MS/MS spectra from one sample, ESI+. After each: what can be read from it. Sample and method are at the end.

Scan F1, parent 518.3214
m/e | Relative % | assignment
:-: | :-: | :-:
146.9819 | 100.0 | C2H5NaO4P+
313.2740 | 68.4 | C19H37O3+
335.2558 | 3.2 | 
459.2487 | 95.8 | C21H41NaO7P+ (C3H9N lost)
518.3224 | 21.2 | C24H50NNaO7P+ (precursor)
Result: A weak lead: LPC 16:0, C24H50NO7P, [M+Na]+. Confidence 0.64. RT = 7.3 min

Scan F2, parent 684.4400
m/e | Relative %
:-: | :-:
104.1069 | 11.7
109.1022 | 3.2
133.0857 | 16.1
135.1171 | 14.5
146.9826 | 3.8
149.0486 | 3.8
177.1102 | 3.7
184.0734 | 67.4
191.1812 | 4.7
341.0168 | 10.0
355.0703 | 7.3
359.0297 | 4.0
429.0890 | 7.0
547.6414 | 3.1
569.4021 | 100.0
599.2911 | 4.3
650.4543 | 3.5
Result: By mass alone: 135.1171 C10H15+, 133.0857 C6H13O3+, 104.1069 C5H14NO+. Possible markers: 133.0857 (polyethylene glycol unit). RT = 7.4 min

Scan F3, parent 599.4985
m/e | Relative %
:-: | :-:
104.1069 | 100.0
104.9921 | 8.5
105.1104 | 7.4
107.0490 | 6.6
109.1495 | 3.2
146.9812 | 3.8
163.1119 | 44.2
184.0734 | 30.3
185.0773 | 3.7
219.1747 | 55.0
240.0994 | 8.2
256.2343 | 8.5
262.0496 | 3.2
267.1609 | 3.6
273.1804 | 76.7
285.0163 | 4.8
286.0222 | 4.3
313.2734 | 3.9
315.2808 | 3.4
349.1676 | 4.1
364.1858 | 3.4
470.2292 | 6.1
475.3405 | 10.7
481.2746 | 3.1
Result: Tentative formulas, best first: C34H67N2O6+ (score 0.57, explains 67%). Under C34H67N2O6+: main product ions: 273.1804 C13H25N2O4+, 219.1747 C15H23O+, 163.1119 C11H15O+, 107.0490 C7H7O+, 104.1069 C5H14NO+. RT = 7.2 min

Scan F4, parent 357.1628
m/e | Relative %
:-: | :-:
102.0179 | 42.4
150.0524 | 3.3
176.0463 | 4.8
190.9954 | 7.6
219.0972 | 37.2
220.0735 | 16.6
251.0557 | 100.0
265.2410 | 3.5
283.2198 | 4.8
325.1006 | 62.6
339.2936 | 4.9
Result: Best ion formula, uncertain: C20H25N2O2S+. A better scan would help confirm this. Some main peaks are unassigned, so the spectrum may be mixed. RT = 7.2 min

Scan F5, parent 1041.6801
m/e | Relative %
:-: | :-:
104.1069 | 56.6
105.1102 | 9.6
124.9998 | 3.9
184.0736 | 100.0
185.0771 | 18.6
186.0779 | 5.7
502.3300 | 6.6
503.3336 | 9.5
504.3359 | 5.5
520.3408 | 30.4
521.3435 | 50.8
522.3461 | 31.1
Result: Best ion formula, uncertain: C52H101N2O14P2+. What was isolated is the M+2 isotope of that ion. Confidence 0.68. RT = 6.9 min

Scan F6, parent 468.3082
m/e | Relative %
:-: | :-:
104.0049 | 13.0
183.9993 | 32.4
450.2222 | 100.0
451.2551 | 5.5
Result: Composition C22H47NO7P+; not identified further. A better scan would help confirm this. Some main peaks are unassigned, so the spectrum may be mixed. RT = 6.4 min

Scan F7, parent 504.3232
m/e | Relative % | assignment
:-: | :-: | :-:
319.1099 | 6.7 | C17H20O4P+ (C12H27N lost)
375.1725 | 100.0 | C21H28O4P+ (C8H19N lost)
431.2350 | 72.9 | C25H36O4P+ (C4H11N lost)
487.2979 | 21.5 | C29H44O4P+ (NH3 lost)
Result: Best ion formula, uncertain: C29H47NO4P+. Confidence 0.59. RT = 6.0 min.
Ranked candidates for C29H43O4P [M+NH4]+: CC(C)(C)c1cc2c(c(C(C)(C)C)c1)OP(=O)(O)Oc1c(cc(C(C)(C)C)cc1C(C)(C)C)C2, p=0.47 | not listed, p=0.53

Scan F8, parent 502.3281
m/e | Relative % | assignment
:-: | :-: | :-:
95.0854 | 0.5 | 
124.9999 | 2.5 | C2H6O4P+
163.0157 | 4.3 | C5H8O4P+
181.0264 | 2.1 | C5H10O5P+
184.0736 | 1.1 | C5H15NO4P+
263.2374 | 0.5 | 
361.2741 | 1.3 | C23H37O3+ (C3H12NO3P lost)
443.2563 | 15.0 | C23H40O6P+ (C3H9N lost)
444.2598 | 3.4 | 
502.3299 | 100.0 | C26H49NO6P+ (precursor)
Result: Best ion formula, uncertain: C26H49NO6P+. Confidence 0.88. RT = 6.9 min

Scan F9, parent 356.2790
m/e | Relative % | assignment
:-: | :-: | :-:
90.0906 | 4.5 | 
94.9722 | 3.7 | 
95.0855 | 4.6 | C7H11+
109.1009 | 6.4 | C8H13+
116.0709 | 8.1 | 
121.0649 | 44.3 | C8H9O+
123.1173 | 4.9 | C9H15+
133.0862 | 19.3 | 
165.0913 | 68.0 | C10H13O2+ (C10H25NO2 lost)
193.8264 | 4.4 | 
199.8782 | 4.2 | 
218.2100 | 3.4 | 
219.0209 | 4.1 | 
227.1282 | 100.0 | C12H19O4+ (C8H19N lost)
264.3123 | 4.8 | 
266.9984 | 6.3 | 
268.0001 | 15.1 | 
285.0104 | 17.9 | 
286.0099 | 46.7 | 
311.2952 | 37.4 | 
320.2563 | 48.7 | 
339.2383 | 11.7 | 
Result: Tentatively CC(C)(C)CC(C)(C)c1ccc(OCCOCCOCCO)cc1 (C20H34O4, [M+NH4]+). Confidence 0.69. RT = 6.5 min.
Ranked candidates for C20H34O4 [M+NH4]+: CC(C)(C)CC(C)(C)c1ccc(OCCOCCOCCO)cc1, p=0.69 | CCCCCC(C)(C)c1ccc(OCCOCCOCCO)cc1, p=0.03 | not listed, p=0.28

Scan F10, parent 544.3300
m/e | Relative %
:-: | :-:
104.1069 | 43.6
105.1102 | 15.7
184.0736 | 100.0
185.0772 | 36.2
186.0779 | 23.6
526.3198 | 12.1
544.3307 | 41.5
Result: Probably LPC 20:5, C28H48NO7P, as [M+H]+. What was isolated is the M+2 isotope of that ion. Confidence 0.77. RT = 6.1 min

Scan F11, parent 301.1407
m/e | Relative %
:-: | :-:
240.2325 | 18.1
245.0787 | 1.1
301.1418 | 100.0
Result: Composition C16H22NaO4+; not identified further. Another ion of the same compound would help confirm this. RT = 6.4 min

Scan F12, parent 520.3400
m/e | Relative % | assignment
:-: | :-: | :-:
104.1069 | 43.7 | C5H14NO+
146.9820 | 6.7 | 
184.0735 | 100.0 | C5H15NO4P+
460.2523 | 3.1 | 
461.2552 | 4.7 | 
502.3301 | 9.9 | C26H49NO6P+ (H2O lost)
520.3403 | 22.9 | C26H51NO7P+ (precursor)
Result: Likely formula C26H50NO7P ([M+H]+, ion C26H51NO7P+). Confidence 0.96. RT = 7.3 min

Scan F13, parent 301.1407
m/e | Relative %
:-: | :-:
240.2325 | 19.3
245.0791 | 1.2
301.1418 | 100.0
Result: Composition C16H22NaO4+; not identified further. Another ion of the same compound would help confirm this. RT = 6.8 min

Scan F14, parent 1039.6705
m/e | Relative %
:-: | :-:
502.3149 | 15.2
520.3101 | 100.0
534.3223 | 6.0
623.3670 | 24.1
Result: Best ion formula, uncertain: C52H101N2O14P2+. A better scan would help confirm this. Some main peaks are unassigned, so the spectrum may be mixed. RT = 6.9 min

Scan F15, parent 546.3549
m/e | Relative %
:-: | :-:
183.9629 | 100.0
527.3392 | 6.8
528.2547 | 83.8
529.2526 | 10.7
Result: Composition C28H53NO7P+; not identified further. A better scan would help confirm this. RT = 7.0 min

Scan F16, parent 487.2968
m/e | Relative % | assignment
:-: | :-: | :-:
319.1093 | 18.3 | C17H20O4P+ (C12H24 lost)
375.1721 | 100.0 | C21H28O4P+ (C8H16 lost)
431.2345 | 16.3 | C25H36O4P+ (C4H8 lost)
Result: Tentatively CC(C)(C)c1cc2c(c(C(C)(C)C)c1)OP(=O)(O)Oc1c(cc(C(C)(C)C)cc1C(C)(C)C)C2 (C29H43O4P, [M+H]+). Class: Organic phosphoric acids and derivatives. Confidence 0.53. RT = 6.1 min.
Ranked candidates for C29H43O4P [M+H]+: CC(C)(C)c1cc2c(c(C(C)(C)C)c1)OP(=O)(O)Oc1c(cc(C(C)(C)C)cc1C(C)(C)C)C2, p=0.53 | CC(C)(C)c1ccc2c(C(C)(C)C)c1Cc1c(C(C)(C)C)ccc(c1C(C)(C)C)OP(=O)(O)O2, p=0.04 | COP1(=O)Oc2c(cc(C(C)(C)C)cc2C(C)(C)C)-c2cc(C(C)(C)C)cc(C(C)(C)C)c2O1, p=0.04 | CC(C)(C)c1cc2c(c(C(C)(C)C)c1)Cc1c(cc(C(C)(C)C)cc1C(C)(C)C)OP(=O)(O)O2, p=0.04 | not listed, p=0.35

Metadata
Species: Homo sapiens
Instrument: LTQ Velos ETD
Method: LC-MS/MS lipidomics, positive mode
Material: blood plasma
Clinical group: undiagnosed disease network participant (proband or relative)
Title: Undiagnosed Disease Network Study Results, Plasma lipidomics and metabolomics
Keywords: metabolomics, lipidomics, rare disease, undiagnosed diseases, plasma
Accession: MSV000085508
